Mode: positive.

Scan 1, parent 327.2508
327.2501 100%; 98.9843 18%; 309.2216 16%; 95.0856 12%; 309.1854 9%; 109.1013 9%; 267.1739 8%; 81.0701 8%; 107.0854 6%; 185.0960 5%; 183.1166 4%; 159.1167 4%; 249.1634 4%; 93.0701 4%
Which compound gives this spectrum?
Composition C17H36NaO4+; not identified further. This ion alone may not settle the call. Elutes at 10.8 min.

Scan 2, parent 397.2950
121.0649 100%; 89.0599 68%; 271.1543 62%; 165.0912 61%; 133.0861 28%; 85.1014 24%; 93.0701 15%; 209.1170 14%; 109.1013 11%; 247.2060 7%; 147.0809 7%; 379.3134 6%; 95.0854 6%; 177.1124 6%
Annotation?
Tentatively nonoxynol 4, CCCCCCCCCc1ccc(OCCOCCOCCOCCO)cc1 or a related isomer (C23H40O5, [M+H]+). Elutes at 10.8 min.
Chance of each structure for C23H40O5 [M+H]+: 25% CCCCCCC(C)(C)c1ccc(OCCOCCOCCOCCO)cc1; 19% nonoxynol 4, CCCCCCCCCc1ccc(OCCOCCOCCOCCO)cc1; 56% none of these
Annotated peaks: 85.1014: C6H13+; 93.0701: C7H9+; 95.0854: C7H11+; 109.1013: C8H13+; 121.0649: C8H9O+; 147.0809: C10H11O+; 165.0912: C10H13O2+; 209.1170: C12H17O3+; 247.2060: C17H27O+; 271.1543: C14H23O5+

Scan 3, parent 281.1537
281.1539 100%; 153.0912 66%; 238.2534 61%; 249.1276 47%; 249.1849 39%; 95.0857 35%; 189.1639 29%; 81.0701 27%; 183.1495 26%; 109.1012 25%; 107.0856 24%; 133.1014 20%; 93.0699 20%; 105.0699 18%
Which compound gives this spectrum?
Losses from the precursor: CH4O to 249.1276. Fragments with one fitting formula: 133.1014 C10H13+, 109.1012 C8H13+, 107.0856 C8H11+, 105.0699 C8H9+, 95.0857 C7H11+, 93.0699 C7H9+, 81.0701 C6H9+. Formula: undetermined. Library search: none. Elutes at 10.8 min.

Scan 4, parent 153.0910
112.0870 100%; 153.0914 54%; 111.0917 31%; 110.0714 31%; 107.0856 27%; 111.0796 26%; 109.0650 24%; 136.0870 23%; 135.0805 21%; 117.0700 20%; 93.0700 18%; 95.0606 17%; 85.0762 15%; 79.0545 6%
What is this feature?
Best ion formula, uncertain: C9H13O2+. Elutes at 10.8 min.

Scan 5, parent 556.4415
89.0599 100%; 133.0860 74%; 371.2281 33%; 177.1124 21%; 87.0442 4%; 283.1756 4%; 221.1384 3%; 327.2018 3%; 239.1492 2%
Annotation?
Likely Octaethylene glycol monododecyl ether, CCCCCCCCCCCCOCCOCCOCCOCCOCCOCCOCCOCCO or a close isomer (C28H58O9, [M+NH4]+). Likely class: Organooxygen compounds. Elutes at 10.9 min.
Chance of each structure for C28H58O9 [M+NH4]+: 75% Octaethylene glycol monododecyl ether, CCCCCCCCCCCCOCCOCCOCCOCCOCCOCCOCCOCCO; 25% none of these
Annotated peaks: 87.0442: C4H7O2+; 89.0599: C4H9O2+; 133.0860: C6H13O3+; 177.1124: C8H17O4+; 283.1756: C12H27O7+; 371.2281: C16H35O9+

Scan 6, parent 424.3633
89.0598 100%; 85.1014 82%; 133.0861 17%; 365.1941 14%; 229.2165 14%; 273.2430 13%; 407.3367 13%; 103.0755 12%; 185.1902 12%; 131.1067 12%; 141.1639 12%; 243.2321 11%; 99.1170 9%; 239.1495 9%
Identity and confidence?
Tentatively Laureth-5, CCCCCCCCCCCCOCCOCCOCCOCCOCCO or a related isomer (C22H46O6, [M+NH4]+). Likely class: Organooxygen compounds. Elutes at 10.9 min.
Annotated peaks: 85.1014: C6H13+; 99.1170: C7H15+; 103.0755: C5H11O2+; 131.1067: C7H15O2+; 141.1639: C10H21+; 185.1902: C12H25O+; 229.2165: C14H29O2+; 239.1495: C10H23O6+; 407.3367: C22H47O6+ loss of NH3

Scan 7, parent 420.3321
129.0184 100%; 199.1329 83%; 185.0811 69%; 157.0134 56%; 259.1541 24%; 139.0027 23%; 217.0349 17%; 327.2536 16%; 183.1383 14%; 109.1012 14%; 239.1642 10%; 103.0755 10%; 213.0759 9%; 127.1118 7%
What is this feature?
Best ion formula, uncertain: C22H46NO6+. Elutes at 10.9 min.
Annotated peaks: 103.0755: C5H11O2+; 109.1012: C8H13+; 127.1118: C8H15O+; 129.0184: C5H5O4+; 183.1383: C11H19O2+; 185.0811: C9H13O4+; 199.1329: C11H19O3+; 327.2536: C19H35O4+ loss of C3H11NO2

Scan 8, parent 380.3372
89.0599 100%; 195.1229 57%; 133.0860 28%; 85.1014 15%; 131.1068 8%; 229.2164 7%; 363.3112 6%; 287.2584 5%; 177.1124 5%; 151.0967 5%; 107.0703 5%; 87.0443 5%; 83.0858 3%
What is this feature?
Tentatively 3,6,9,12-Tetraoxatetracosan-1-ol, CCCCCCCCCCCCOCCOCCOCCOCCO or a related isomer (C20H42O5, [M+NH4]+). Likely class: Organooxygen compounds. Elutes at 10.9 min.
Chance of each structure for C20H42O5 [M+NH4]+: 67% 3,6,9,12-Tetraoxatetracosan-1-ol, CCCCCCCCCCCCOCCOCCOCCOCCO; 9% 2-[2-[2-(2-dodecan-2-yloxyethoxy)ethoxy]ethoxy]ethanol, CCCCCCCCCCC(C)OCCOCCOCCOCCO; 6% 2-[2-[2-(2-dodecan-3-yloxyethoxy)ethoxy]ethoxy]ethanol, CCCCCCCCCC(CC)OCCOCCOCCOCCO; 18% none of these
Annotated peaks: 85.1014: C6H13+; 87.0443: C4H7O2+; 107.0703: C4H11O3+; 131.1068: C7H15O2+; 151.0967: C6H15O4+; 195.1229: C8H19O5+; 287.2584: C17H35O3+ loss of C3H11NO2; 363.3112: C20H43O5+ loss of NH3

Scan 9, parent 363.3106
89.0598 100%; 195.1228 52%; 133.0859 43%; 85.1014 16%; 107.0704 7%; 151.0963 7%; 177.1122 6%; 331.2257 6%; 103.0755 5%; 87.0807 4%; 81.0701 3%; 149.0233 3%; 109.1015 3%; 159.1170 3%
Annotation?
Tentatively 3,6,9,12-Tetraoxatetracosan-1-ol, CCCCCCCCCCCCOCCOCCOCCOCCO or a related isomer (C20H42O5, [M+H]+). Likely class: Organooxygen compounds. Elutes at 10.9 min.
Chance of each structure for C20H42O5 [M+H]+: 30% 3,6,9,12-Tetraoxatetracosan-1-ol, CCCCCCCCCCCCOCCOCCOCCOCCO; 3% 2-[2-[2-[2-(3-methylundecoxy)ethoxy]ethoxy]ethoxy]ethanol, CCCCCCCCC(C)CCOCCOCCOCCOCCO; 67% none of these
Annotated peaks: 85.1014: C6H13+; 87.0807: C5H11O+; 103.0755: C5H11O2+; 107.0704: C4H11O3+; 151.0963: C6H15O4+; 195.1228: C8H19O5+

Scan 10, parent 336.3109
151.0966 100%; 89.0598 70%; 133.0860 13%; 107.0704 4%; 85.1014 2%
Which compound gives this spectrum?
Likely Triethylene Glycol Monododecyl Ether, CCCCCCCCCCCCOCCOCCOCCO or a close isomer (C18H38O4, [M+NH4]+). Likely class: Organooxygen compounds. Elutes at 10.9 min.
Chance of each structure for C18H38O4 [M+NH4]+: 72% Triethylene Glycol Monododecyl Ether, CCCCCCCCCCCCOCCOCCOCCO; 6% 2-[2-[2-(10-methylundecoxy)ethoxy]ethoxy]ethanol, CC(C)CCCCCCCCCOCCOCCOCCO; 5% 2-[2-[2-(3-methylundecoxy)ethoxy]ethoxy]ethanol, CCCCCCCCC(C)CCOCCOCCOCCO; 4% 2-[2-[2-(9-methylundecoxy)ethoxy]ethoxy]ethanol, CCC(C)CCCCCCCCOCCOCCOCCO; 3% 2-[2-[2-(5-methylundecoxy)ethoxy]ethoxy]ethanol, CCCCCCC(C)CCCCOCCOCCOCCO; 10% none of these
Annotated peaks: 107.0704: C4H11O3+; 151.0966: C6H15O4+

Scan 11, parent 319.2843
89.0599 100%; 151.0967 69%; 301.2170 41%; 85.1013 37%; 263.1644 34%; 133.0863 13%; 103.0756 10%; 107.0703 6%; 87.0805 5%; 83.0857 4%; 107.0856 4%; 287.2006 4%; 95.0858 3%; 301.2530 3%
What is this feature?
Likely Triethylene Glycol Monododecyl Ether, CCCCCCCCCCCCOCCOCCOCCO or a close isomer (C18H38O4, [M+H]+). Likely class: Organooxygen compounds. Elutes at 10.9 min.
Chance of each structure for C18H38O4 [M+H]+: 76% Triethylene Glycol Monododecyl Ether, CCCCCCCCCCCCOCCOCCOCCO; 24% none of these
Annotated peaks: 83.0857: C6H11+; 85.1013: C6H13+; 87.0805: C5H11O+; 103.0756: C5H11O2+; 107.0703: C4H11O3+; 107.0856: C8H11+; 151.0967: C6H15O4+

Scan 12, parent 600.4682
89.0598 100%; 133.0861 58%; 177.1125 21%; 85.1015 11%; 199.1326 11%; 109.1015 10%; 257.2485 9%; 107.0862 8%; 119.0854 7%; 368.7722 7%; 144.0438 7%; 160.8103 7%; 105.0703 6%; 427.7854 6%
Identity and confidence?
Likely Polidocanol, CCCCCCCCCCCCOCCOCCOCCOCCOCCOCCOCCOCCOCCO or a close isomer (C30H62O10, [M+NH4]+). Elutes at 10.9 min.
Chance of each structure for C30H62O10 [M+NH4]+: 26% Polidocanol, CCCCCCCCCCCCOCCOCCOCCOCCOCCOCCOCCOCCOCCO; 74% none of these
Annotated peaks: 85.1015: C6H13+; 89.0598: C4H9O2+; 105.0703: C8H9+; 107.0862: C8H11+; 109.1015: C8H13+; 119.0854: C9H11+; 133.0861: C6H13O3+; 177.1125: C8H17O4+; 199.1326: C11H19O3+; 257.2485: C16H33O2+

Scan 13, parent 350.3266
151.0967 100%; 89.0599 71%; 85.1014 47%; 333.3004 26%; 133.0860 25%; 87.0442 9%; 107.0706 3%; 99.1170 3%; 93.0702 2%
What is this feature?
Tentatively 2-[2-(2-tridecoxyethoxy)ethoxy]ethanol, CCCCCCCCCCCCCOCCOCCOCCO or a related isomer (C19H40O4, [M+NH4]+). Likely class: Organooxygen compounds. Elutes at 11.0 min.
Chance of each structure for C19H40O4 [M+NH4]+: 57% 2-[2-(2-tridecoxyethoxy)ethoxy]ethanol, CCCCCCCCCCCCCOCCOCCOCCO; 43% none of these
Annotated peaks: 85.1014: C6H13+; 87.0442: C4H7O2+; 151.0967: C6H15O4+; 333.3004: C19H41O4+ loss of NH3

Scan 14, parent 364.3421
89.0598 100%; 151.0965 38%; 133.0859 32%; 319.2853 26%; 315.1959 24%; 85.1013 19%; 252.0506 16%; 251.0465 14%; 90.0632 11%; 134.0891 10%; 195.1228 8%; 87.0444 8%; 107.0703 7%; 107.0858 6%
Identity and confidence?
Tentatively 2-[2-(2-tetradecoxyethoxy)ethoxy]ethanol, CCCCCCCCCCCCCCOCCOCCOCCO or a related isomer (C20H42O4, [M+NH4]+). Likely class: Organooxygen compounds. Elutes at 11.0 min.
Chance of each structure for C20H42O4 [M+NH4]+: 51% 2-[2-(2-tetradecoxyethoxy)ethoxy]ethanol, CCCCCCCCCCCCCCOCCOCCOCCO; 49% none of these
Annotated peaks: 85.1013: C6H13+; 87.0444: C4H7O2+; 107.0703: C4H11O3+; 107.0858: C8H11+; 151.0965: C6H15O4+; 319.2853: C18H39O4+ loss of C2H7N

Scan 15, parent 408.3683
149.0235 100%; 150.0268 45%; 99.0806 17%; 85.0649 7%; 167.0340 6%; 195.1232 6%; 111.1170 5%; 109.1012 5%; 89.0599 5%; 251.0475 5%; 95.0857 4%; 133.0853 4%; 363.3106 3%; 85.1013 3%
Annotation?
Best ion formula, uncertain: C22H50NO5+. A better scan would help confirm this. Elutes at 11.0 min.

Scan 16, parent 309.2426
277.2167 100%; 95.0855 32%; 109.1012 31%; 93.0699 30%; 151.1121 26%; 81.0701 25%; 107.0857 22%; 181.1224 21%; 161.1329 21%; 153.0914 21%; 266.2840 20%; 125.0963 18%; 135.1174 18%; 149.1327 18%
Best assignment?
Probably FA 18:3;O methyl ester, C19H32O3, as [M+H]+. Elutes at 11.0 min.
Annotated peaks: 81.0701: C6H9+; 93.0699: C7H9+; 95.0855: C7H11+; 107.0857: C8H11+; 109.1012: C8H13+; 125.0963: C8H13O+; 135.1174: C10H15+; 149.1327: C11H17+; 151.1121: C10H15O+; 153.0914: C9H13O2+; 161.1329: C12H17+; 181.1224: C11H17O2+; 277.2167: C18H29O2+ loss of CH4O

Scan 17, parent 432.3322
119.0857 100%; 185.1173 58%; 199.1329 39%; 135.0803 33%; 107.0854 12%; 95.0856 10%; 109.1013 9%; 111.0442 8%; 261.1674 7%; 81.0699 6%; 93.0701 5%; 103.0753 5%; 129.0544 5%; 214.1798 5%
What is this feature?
Composition C23H46NO6+; not identified further. A better scan would help confirm this. Elutes at 11.1 min.
Annotated peaks: 81.0699: C6H9+; 93.0701: C7H9+; 95.0856: C7H11+; 103.0753: C5H11O2+; 107.0854: C8H11+; 109.1013: C8H13+; 111.0442: C6H7O2+; 119.0857: C9H11+; 129.0544: C6H9O3+; 135.0803: C9H11O+; 185.1173: C10H17O3+; 199.1329: C11H19O3+; 214.1798: C12H24NO2+

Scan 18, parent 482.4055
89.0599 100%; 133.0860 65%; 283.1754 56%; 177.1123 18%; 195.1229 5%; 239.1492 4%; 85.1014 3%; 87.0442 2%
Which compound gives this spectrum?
C25H56NO7+; most likely C25H52O7 as [M+NH4]+. No structure assigned. Likely class: Organooxygen compounds. Elutes at 11.1 min.
Chance of each structure for C25H52O7 [M+NH4]+: 27% CCCCCCCCCCCCCOCCOCCOCCOCCOCCOCCO; 8% CCCCCCCCCCCC(C)OCCOCCOCCOCCOCCOCCO (in silico); 65% none of these
Annotated peaks: 195.1229: C8H19O5+; 283.1754: C12H27O7+

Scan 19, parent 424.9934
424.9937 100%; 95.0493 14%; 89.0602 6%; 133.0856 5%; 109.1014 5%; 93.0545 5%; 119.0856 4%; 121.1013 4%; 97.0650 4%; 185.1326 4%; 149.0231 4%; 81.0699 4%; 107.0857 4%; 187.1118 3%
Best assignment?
Fragments with one fitting formula: 149.0231 C8H5O3+, 133.0856 C6H13O3+, 121.1013 C9H13+, 119.0856 C9H11+, 109.1014 C8H13+, 107.0857 C8H11+, 97.0650 C6H9O+, 95.0493 C6H7O+, 93.0545 C3H9O3+, 89.0602 C4H9O2+, 81.0699 C6H9+. Commonly read as 149.0231 (phthalate), 133.0856 (polyethylene glycol unit), 89.0602 (polyethylene glycol unit), though other structures fit. Formula: undetermined. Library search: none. Elutes at 11.1 min.

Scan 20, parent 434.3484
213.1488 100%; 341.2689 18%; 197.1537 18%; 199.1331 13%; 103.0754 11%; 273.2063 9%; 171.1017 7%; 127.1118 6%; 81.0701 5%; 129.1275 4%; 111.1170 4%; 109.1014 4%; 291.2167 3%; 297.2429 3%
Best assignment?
Best ion formula, uncertain: C23H48NO6+. A better scan would help confirm this. Elutes at 11.2 min.
Annotated peaks: 81.0701: C6H9+; 103.0754: C5H11O2+; 127.1118: C8H15O+; 129.1275: C8H17O+; 171.1017: C9H15O3+; 197.1537: C12H21O2+; 199.1331: C11H19O3+; 213.1488: C12H21O3+; 273.2063: C15H29O4+; 341.2689: C20H37O4+ loss of C3H11NO2

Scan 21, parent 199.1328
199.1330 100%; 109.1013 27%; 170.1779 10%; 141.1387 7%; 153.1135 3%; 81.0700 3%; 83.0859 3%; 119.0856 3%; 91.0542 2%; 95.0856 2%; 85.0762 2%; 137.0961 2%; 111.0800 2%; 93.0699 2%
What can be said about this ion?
Best ion formula, uncertain: C11H19O3+. Elutes at 11.3 min.
Annotated peaks: 81.0700: C6H9+; 83.0859: C6H11+; 91.0542: C7H7+; 93.0699: C7H9+; 95.0856: C7H11+; 109.1013: C8H13+ loss of C3H6O3; 111.0800: C7H11O+ loss of C4H8O2; 119.0856: C9H11+ loss of C2H8O3; 137.0961: C9H13O+ loss of C2H6O2; 199.1330: precursor

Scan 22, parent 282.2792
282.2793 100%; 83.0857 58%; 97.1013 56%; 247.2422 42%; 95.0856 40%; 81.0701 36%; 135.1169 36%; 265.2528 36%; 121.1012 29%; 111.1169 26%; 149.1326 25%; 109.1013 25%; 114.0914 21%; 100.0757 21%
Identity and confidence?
A weak lead: FA 18:1 amide, C18H35NO, [M+H]+. Elutes at 11.3 min.
Annotated peaks: 81.0701: C6H9+; 83.0857: C6H11+; 95.0856: C7H11+; 97.1013: C7H13+; 100.0757: C5H10NO+; 109.1013: C8H13+; 111.1169: C8H15+; 114.0914: C6H12NO+; 121.1012: C9H13+; 135.1169: C10H15+; 149.1326: C11H17+; 247.2422: C18H31+ loss of H2O + NH3; 265.2528: C18H33O+ loss of NH3; 282.2793: precursor

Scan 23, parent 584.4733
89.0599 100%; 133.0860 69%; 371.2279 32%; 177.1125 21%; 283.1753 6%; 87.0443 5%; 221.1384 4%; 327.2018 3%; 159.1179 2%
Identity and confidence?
Tentatively CCCCCCCCCCCCCCOCCOCCOCCOCCOCCOCCOCCOCCO or a related isomer (C30H62O9, [M+NH4]+). Likely class: Organooxygen compounds. Elutes at 11.3 min.
Chance of each structure for C30H62O9 [M+NH4]+: 60% CCCCCCCCCCCCCCOCCOCCOCCOCCOCCOCCOCCOCCO; 40% none of these
Annotated peaks: 87.0443: C4H7O2+; 89.0599: C4H9O2+; 133.0860: C6H13O3+; 177.1125: C8H17O4+; 283.1753: C12H27O7+; 371.2279: C16H35O9+

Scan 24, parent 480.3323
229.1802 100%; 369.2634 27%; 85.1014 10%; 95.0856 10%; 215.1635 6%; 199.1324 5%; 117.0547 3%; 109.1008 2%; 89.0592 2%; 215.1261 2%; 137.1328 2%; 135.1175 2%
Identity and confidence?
Best ion formula, uncertain: C27H46NO6+. Elutes at 11.3 min.
Annotated peaks: 85.1014: C6H13+; 95.0856: C7H11+; 199.1324: C11H19O3+; 215.1635: C12H23O3+; 229.1802: C13H25O3+; 369.2634: C21H37O5+

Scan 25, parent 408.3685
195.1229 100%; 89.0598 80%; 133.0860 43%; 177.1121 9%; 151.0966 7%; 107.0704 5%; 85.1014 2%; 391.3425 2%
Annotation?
Tentatively 2-[2-[2-(2-tetradecoxyethoxy)ethoxy]ethoxy]ethanol, CCCCCCCCCCCCCCOCCOCCOCCOCCO or a related isomer (C22H46O5, [M+NH4]+). Likely class: Organooxygen compounds. Elutes at 11.4 min.
Chance of each structure for C22H46O5 [M+NH4]+: 64% 2-[2-[2-(2-tetradecoxyethoxy)ethoxy]ethoxy]ethanol, CCCCCCCCCCCCCCOCCOCCOCCOCCO; 36% none of these
Annotated peaks: 107.0704: C4H11O3+; 151.0966: C6H15O4+; 195.1229: C8H19O5+

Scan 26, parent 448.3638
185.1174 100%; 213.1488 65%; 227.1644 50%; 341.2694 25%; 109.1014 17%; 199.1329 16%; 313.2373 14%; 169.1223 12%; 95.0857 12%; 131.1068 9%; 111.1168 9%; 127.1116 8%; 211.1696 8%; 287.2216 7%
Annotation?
C24H50NO6+; most likely C24H46O6 as [M+NH4]+. No structure assigned. A better scan would help confirm this. Elutes at 11.4 min.
Annotated peaks: 95.0857: C7H11+; 109.1014: C8H13+; 111.1168: C8H15+; 127.1116: C8H15O+; 131.1068: C7H15O2+; 169.1223: C10H17O2+; 185.1174: C10H17O3+; 199.1329: C11H19O3+; 211.1696: C13H23O2+; 213.1488: C12H21O3+; 227.1644: C13H23O3+; 287.2216: C16H31O4+

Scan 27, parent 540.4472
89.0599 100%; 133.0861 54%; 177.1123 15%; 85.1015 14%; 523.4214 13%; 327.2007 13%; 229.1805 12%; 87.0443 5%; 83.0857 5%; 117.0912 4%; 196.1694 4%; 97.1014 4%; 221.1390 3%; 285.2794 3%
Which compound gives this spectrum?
Tentatively CCCCCCCCCCCCCCOCCOCCOCCOCCOCCOCCOCCO or a related isomer (C28H58O8, [M+NH4]+). Likely class: Organooxygen compounds. Elutes at 11.4 min.
Chance of each structure for C28H58O8 [M+NH4]+: 58% CCCCCCCCCCCCCCOCCOCCOCCOCCOCCOCCOCCO; 42% none of these
Annotated peaks: 83.0857: C6H11+; 85.1015: C6H13+; 87.0443: C4H7O2+; 97.1014: C7H13+; 117.0912: C6H13O2+; 196.1694: C12H22NO+; 229.1805: C13H25O3+; 327.2007: C14H31O8+; 523.4214: C28H59O8+ loss of NH3

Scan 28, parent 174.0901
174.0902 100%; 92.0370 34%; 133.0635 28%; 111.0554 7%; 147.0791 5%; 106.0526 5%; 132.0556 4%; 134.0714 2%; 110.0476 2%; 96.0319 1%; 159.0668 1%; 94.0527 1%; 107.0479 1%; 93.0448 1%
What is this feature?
Losses from the precursor: HCN to 147.0791. Fragments with one fitting formula: 134.0714 C7H8N3+, 132.0556 C7H6N3+. Formula: undetermined. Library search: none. Elutes at 11.4 min.

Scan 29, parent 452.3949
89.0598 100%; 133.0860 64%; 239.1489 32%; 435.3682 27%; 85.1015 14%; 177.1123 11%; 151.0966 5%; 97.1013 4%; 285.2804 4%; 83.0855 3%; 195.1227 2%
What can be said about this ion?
Likely CCCCCCCCCCCCCCOCCOCCOCCOCCOCCO or a close isomer (C24H50O6, [M+NH4]+). Likely class: Organooxygen compounds. Elutes at 11.4 min.
Chance of each structure for C24H50O6 [M+NH4]+: 73% CCCCCCCCCCCCCCOCCOCCOCCOCCOCCO; 27% none of these
Annotated peaks: 85.1015: C6H13+; 151.0966: C6H15O4+; 239.1489: C10H23O6+; 435.3682: C24H51O6+ loss of NH3

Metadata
Source given for the study: environmental samples
Mass spectrometer: Q Exactive
Setting: coral reef
Material: reef water dissolved organic matter
Data set: Moorea2021 Diel PearlJam Recharge
